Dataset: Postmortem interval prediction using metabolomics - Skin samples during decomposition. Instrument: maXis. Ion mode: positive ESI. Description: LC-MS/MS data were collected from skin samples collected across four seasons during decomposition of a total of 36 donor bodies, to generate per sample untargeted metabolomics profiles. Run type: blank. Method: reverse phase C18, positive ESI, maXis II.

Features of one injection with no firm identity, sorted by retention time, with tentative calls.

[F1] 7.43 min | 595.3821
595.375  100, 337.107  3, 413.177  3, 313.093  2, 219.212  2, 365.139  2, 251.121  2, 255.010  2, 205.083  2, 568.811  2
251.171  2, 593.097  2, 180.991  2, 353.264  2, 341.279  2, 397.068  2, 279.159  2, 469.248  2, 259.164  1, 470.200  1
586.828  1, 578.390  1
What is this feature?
Ion formula probably C31H56NaO9+. This ion alone may not settle the call.

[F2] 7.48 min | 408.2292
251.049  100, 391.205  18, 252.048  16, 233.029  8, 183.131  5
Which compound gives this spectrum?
Mass differences fit NH3 to 391.205. Tentatively Isodecyl diphenyl phosphate, CC(C)CCCCCCCOP(=O)(Oc1ccccc1)Oc1ccccc1 (C22H31O4P, [M+NH4]+). This scan alone may not settle the call.
Ranked candidates for C22H31O4P [M+NH4]+: Isodecyl diphenyl phosphate, CC(C)CCCCCCCOP(=O)(Oc1ccccc1)Oc1ccccc1: 0.53 | none of these: 0.47

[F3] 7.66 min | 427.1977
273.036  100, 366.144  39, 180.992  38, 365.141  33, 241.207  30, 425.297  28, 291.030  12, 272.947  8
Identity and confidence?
Ion formula probably C23H33NaO4P+. This ion alone may not settle the call.

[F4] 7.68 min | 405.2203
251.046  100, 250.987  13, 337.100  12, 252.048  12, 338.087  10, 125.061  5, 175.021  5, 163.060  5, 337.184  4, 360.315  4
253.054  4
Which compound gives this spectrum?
Ion formula probably C23H34O4P+. This scan alone may not settle the call.
Ranked candidates for C23H33O4P [M+H]+: CC(C)CCCCCCCCOP(=O)(Oc1ccccc1)Oc1ccccc1 (in silico): 0.10 | none of these: 0.90

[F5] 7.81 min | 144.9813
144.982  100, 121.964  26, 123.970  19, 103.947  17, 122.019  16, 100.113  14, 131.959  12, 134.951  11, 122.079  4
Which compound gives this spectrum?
Probably not a sample metabolite as such: chromium adduct ion, CrC2H7NO3+. This scan alone may not settle the call.

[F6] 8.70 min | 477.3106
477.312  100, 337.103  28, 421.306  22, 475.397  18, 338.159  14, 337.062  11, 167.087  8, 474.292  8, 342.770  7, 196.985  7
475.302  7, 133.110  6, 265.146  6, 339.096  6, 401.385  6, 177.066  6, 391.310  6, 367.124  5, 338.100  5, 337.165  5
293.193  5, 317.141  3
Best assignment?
Mass differences fit C3H2O3 to 391.310. Ion formula probably C26H47NaO4P+. This ion alone may not settle the call.

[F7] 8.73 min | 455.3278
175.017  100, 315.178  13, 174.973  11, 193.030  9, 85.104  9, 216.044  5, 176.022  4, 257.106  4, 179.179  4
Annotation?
Ion formula probably C26H48O4P+.
Ranked candidates for C26H47O4P [M+H]+: bis(8-methylnonyl) phenyl phosphate, CC(C)CCCCCCCOP(=O)(OCCCCCCCC(C)C)Oc1ccccc1: 0.15 | didecyl phenyl phosphate, CCCCCCCCCCOP(=O)(OCCCCCCCCCC)Oc1ccccc1: 0.08 | none of these: 0.77
